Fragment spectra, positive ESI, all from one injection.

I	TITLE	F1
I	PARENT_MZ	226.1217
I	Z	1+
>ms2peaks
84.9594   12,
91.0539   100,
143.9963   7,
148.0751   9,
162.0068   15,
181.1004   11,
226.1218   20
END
Low-mass fragments fit 91.0539 C7H7+. Formula: undetermined. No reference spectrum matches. RT 9.0 min.

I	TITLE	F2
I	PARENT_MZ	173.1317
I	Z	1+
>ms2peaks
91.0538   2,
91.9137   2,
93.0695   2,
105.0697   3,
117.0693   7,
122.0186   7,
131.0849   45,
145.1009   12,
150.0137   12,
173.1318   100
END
Low-mass fragments fit 145.1009 C11H13+, 131.0849 C10H11+, 117.0693 C9H9+, 105.0697 C8H9+, 91.0538 C7H7+. Formula: undetermined. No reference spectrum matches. RT 9.1 min.

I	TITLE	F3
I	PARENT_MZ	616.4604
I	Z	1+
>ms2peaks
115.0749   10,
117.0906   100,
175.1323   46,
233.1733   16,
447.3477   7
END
Low-mass fragments fit 117.0906 C6H13O2+, 115.0749 C6H11O2+. Formula: undetermined. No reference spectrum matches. RT 9.0 min.

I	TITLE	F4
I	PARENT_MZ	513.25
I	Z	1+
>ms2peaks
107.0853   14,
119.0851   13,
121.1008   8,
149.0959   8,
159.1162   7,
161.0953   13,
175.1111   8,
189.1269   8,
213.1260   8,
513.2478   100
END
Low-mass fragments fit 159.1162 C12H15+, 149.0959 C10H13O+, 121.1008 C9H13+, 119.0851 C9H11+, 107.0853 C8H11+. Formula: undetermined. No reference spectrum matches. RT 9.6 min.

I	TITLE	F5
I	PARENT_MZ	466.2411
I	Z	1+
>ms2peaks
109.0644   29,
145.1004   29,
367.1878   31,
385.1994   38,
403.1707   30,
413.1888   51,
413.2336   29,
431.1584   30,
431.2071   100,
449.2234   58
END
Low-mass fragments fit 145.1004 C11H13+, 109.0644 C7H9O+. Formula: undetermined. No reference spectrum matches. RT 7.6 min.

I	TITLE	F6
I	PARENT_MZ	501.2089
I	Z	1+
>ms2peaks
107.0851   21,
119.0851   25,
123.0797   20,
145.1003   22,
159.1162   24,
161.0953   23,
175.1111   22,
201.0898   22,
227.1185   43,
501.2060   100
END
Low-mass fragments fit 159.1162 C12H15+, 145.1003 C11H13+, 123.0797 C8H11O+, 119.0851 C9H11+, 107.0851 C8H11+. Formula: undetermined. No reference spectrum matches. RT 7.6 min.

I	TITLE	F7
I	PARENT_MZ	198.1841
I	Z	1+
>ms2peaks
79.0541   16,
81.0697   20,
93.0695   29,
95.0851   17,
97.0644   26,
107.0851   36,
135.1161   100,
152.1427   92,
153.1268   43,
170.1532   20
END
Low-mass fragments fit 170.1532 C10H20NO+, 153.1268 C10H17O+, 152.1427 C10H18N+, 97.0644 C6H9O+, 95.0851 C7H11+, 81.0697 C6H9+. Formula: undetermined. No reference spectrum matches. RT 7.4 min.

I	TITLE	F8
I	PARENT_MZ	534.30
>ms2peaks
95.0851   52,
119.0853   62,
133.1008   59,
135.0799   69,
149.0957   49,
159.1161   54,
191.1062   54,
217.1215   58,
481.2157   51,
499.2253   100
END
Low-mass fragments fit 159.1161 C12H15+, 149.0957 C10H13O+, 135.0799 C9H11O+, 133.1008 C10H13+, 119.0853 C9H11+, 95.0851 C7H11+. Formula: undetermined. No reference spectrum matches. RT 8.6 min.

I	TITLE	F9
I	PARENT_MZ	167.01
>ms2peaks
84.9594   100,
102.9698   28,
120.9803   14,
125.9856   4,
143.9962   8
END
Probably not a sample metabolite as such: calcium adduct ion, CaC3H8N2O2Na+. Estimated probability 0.86. RT 7.8 min.

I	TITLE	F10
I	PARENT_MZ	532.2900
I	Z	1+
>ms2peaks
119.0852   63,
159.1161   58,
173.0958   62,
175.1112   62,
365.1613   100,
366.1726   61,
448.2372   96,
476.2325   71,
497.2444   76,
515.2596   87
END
Low-mass fragments fit 159.1161 C12H15+, 119.0852 C9H11+. Formula: undetermined. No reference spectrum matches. RT 9.2 min.

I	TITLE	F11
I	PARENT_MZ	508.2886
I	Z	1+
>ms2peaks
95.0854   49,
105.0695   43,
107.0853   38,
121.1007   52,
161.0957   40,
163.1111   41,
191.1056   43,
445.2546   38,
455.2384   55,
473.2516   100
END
Low-mass fragments fit 163.1111 C11H15O+, 121.1007 C9H13+, 107.0853 C8H11+, 105.0695 C8H9+, 95.0854 C7H11+. Formula: undetermined. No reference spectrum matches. RT 9.5 min.

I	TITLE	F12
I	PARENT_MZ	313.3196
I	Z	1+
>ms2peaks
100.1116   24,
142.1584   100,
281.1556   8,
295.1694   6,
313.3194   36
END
Low-mass fragments fit 142.1584 C9H20N+, 100.1116 C6H14N+. Formula: undetermined. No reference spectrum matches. RT 9.1 min.

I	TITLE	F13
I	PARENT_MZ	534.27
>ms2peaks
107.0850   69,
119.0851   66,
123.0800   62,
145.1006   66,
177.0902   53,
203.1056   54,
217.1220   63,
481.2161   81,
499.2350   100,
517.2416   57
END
Low-mass fragments fit 145.1006 C11H13+, 123.0800 C8H11O+, 119.0851 C9H11+, 107.0850 C8H11+. Formula: undetermined. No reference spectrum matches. RT 7.5 min.

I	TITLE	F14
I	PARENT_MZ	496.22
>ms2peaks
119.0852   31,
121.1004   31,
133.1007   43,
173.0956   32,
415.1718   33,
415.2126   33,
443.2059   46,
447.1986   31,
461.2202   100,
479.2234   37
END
Low-mass fragments fit 133.1007 C10H13+, 121.1004 C9H13+, 119.0852 C9H11+. Formula: undetermined. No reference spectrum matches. RT 7.5 min.

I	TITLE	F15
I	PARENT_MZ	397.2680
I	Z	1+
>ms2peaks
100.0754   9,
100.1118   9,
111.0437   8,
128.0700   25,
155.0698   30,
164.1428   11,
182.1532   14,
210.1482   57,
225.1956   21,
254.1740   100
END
Low-mass fragments fit 164.1428 C11H18N+, 155.0698 C8H11O3+, 128.0700 C6H10NO2+, 111.0437 C6H7O2+, 100.1118 C6H14N+, 100.0754 C5H10NO+. Formula: undetermined. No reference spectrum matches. RT 8.9 min.

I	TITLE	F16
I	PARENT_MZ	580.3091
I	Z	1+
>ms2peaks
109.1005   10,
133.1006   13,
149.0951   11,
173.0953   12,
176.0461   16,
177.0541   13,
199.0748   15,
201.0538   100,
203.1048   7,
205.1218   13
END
Low-mass fragments fit 133.1006 C10H13+, 109.1005 C8H13+. Formula: undetermined. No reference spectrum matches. RT 9.4 min.

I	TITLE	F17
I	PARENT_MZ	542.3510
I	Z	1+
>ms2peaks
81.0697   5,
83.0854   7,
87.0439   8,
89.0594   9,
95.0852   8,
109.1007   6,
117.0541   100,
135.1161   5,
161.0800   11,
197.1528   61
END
Low-mass fragments fit 135.1161 C10H15+, 117.0541 C5H9O3+, 109.1007 C8H13+, 95.0852 C7H11+, 89.0594 C4H9O2+, 87.0439 C4H7O2+, 83.0854 C6H11+, 81.0697 C6H9+. Formula: undetermined. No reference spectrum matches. RT 8.2 min.

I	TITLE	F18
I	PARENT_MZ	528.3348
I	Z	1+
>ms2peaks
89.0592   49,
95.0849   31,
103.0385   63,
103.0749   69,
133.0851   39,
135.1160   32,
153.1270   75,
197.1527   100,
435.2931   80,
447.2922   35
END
Low-mass fragments fit 153.1270 C10H17O+, 135.1160 C10H15+, 133.0851 C6H13O3+, 103.0749 C5H11O2+, 103.0385 C4H7O3+, 95.0849 C7H11+, 89.0592 C4H9O2+. Formula: undetermined. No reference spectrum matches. RT 7.5 min.

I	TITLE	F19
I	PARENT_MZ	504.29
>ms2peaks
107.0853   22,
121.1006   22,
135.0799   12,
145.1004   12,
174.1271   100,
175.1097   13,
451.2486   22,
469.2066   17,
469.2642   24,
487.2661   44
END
Low-mass fragments fit 174.1271 C12H16N+, 145.1004 C11H13+, 135.0799 C9H11O+, 121.1006 C9H13+, 107.0853 C8H11+. Formula: undetermined. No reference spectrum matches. RT 9.1 min.

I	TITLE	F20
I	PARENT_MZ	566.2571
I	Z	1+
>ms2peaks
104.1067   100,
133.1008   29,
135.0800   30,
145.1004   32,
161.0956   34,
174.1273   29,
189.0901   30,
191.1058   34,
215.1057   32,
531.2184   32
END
Low-mass fragments fit 174.1273 C12H16N+, 145.1004 C11H13+, 135.0800 C9H11O+, 133.1008 C10H13+, 104.1067 C5H14NO+. Formula: undetermined. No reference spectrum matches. RT 7.2 min.

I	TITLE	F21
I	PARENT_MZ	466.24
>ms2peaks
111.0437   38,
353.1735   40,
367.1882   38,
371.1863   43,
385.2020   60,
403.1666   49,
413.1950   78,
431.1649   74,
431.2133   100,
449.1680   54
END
Low-mass fragments fit 111.0437 C6H7O2+. Formula: undetermined. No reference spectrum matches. RT 7.3 min.

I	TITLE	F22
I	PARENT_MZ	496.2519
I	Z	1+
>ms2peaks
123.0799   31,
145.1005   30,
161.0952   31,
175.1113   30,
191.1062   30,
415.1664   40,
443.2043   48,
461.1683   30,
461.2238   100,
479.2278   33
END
Low-mass fragments fit 145.1005 C11H13+, 123.0799 C8H11O+. Formula: undetermined. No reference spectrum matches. RT 7.2 min.

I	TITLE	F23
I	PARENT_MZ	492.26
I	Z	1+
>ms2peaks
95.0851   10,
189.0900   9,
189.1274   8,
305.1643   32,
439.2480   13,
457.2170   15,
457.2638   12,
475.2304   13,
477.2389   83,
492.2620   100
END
Low-mass fragments fit 95.0851 C7H11+. Formula: undetermined. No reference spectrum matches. RT 9.2 min.

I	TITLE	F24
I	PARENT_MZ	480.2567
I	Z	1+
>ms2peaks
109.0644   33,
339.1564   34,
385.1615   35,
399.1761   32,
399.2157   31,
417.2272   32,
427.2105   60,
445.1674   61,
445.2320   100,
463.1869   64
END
Low-mass fragments fit 109.0644 C7H9O+. Formula: undetermined. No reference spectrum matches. RT 7.5 min.

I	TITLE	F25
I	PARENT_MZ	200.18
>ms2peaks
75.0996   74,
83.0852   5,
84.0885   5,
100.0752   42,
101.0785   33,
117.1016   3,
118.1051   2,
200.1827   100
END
Formula: undetermined. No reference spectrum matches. RT 7.5 min.

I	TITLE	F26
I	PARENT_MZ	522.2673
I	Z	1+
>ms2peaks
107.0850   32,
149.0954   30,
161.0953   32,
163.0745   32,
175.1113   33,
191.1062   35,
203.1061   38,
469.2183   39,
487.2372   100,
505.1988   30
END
Low-mass fragments fit 149.0954 C10H13O+, 107.0850 C8H11+. Formula: undetermined. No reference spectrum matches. RT 7.6 min.

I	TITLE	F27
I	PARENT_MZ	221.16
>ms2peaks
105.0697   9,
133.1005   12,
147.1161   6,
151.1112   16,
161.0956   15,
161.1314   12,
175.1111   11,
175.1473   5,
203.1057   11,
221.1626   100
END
Formula: undetermined. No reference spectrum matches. RT 7.4 min.

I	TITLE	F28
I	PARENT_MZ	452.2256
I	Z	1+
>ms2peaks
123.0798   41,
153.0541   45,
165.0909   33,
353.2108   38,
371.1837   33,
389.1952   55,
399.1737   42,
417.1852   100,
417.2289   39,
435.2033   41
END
Low-mass fragments fit 165.0909 C10H13O2+, 153.0541 C8H9O3+, 123.0798 C8H11O+. Formula: undetermined. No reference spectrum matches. RT 7.6 min.

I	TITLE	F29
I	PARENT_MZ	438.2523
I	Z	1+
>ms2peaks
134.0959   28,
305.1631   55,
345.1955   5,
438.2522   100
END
Low-mass fragments fit 134.0959 C9H12N+. Formula: undetermined. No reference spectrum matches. RT 9.4 min.

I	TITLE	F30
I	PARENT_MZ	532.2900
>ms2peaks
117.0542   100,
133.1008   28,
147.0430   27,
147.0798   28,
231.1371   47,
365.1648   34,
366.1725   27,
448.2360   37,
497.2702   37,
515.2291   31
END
Low-mass fragments fit 133.1008 C10H13+, 117.0542 C5H9O3+. Formula: undetermined. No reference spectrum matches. RT 8.8 min.

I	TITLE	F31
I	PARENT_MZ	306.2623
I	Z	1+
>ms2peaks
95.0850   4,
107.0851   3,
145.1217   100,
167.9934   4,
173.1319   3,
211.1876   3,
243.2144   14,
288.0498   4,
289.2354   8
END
Low-mass fragments fit 145.1217 C8H17O2+. Formula: undetermined. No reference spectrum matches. RT 9.3 min.

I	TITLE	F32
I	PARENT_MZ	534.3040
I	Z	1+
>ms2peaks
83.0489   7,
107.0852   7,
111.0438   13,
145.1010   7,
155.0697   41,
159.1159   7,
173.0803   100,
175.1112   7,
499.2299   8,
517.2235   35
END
Low-mass fragments fit 173.0803 C8H13O4+, 159.1159 C12H15+, 155.0697 C8H11O3+, 145.1010 C11H13+, 111.0438 C6H7O2+, 107.0852 C8H11+, 83.0489 C5H7O+. Formula: undetermined. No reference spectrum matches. RT 9.1 min.

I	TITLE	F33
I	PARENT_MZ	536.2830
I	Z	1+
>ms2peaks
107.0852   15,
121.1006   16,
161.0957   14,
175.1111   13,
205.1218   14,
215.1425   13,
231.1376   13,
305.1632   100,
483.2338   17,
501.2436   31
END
Low-mass fragments fit 121.1006 C9H13+, 107.0852 C8H11+. Formula: undetermined. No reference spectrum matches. RT 9.0 min.

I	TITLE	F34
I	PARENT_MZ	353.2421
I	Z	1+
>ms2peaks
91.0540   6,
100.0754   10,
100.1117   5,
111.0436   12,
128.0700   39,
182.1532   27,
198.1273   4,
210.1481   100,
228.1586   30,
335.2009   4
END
Low-mass fragments fit 128.0700 C6H10NO2+, 111.0436 C6H7O2+, 100.1117 C6H14N+, 100.0754 C5H10NO+, 91.0540 C7H7+. Formula: undetermined. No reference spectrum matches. RT 8.8 min.

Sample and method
Source given for the study: environmental samples
Mass spectrometer: Q Exactive
Sample metadata: setting: Amazon rain-forest soil; material: soil dissolved organic matter; method: C18 reverse phase, positive mode, Q Exactive; extract: solid phase extraction (PPL), methanol
Project: Soil DOM
MassIVE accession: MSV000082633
